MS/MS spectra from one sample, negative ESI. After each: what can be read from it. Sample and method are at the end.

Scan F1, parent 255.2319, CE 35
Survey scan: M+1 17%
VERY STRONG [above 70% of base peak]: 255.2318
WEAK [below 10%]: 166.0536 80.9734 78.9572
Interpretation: Best ion formula, uncertain: C16H31O2-. Retention time: 151 s.

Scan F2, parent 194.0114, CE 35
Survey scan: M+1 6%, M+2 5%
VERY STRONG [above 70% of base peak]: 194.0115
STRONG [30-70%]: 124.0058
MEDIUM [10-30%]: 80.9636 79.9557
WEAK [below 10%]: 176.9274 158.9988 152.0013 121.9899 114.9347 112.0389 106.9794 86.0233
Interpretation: C5H8NO5S-; most likely C5H9NO5S as [M-H]-. No structure assigned. Retention time: 154 s.

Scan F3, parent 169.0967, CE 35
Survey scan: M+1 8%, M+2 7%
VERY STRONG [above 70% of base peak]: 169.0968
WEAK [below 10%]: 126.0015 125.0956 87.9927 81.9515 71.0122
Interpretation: Best ion formula, uncertain: C8H13N2O2-. The call may need more than this one scan. Retention time: 157 s.

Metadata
Organism or sample type: Mus musculus
Mass spectrometer: Thermo Q Exactive Orbitrap
Treatment: 13C-glucose infusion of dam for 3 hours
Genotype: wild type dam
Time: embryonic day 15
Material: fetal brain
Health: normal pregnancy (euglycemic)
Title: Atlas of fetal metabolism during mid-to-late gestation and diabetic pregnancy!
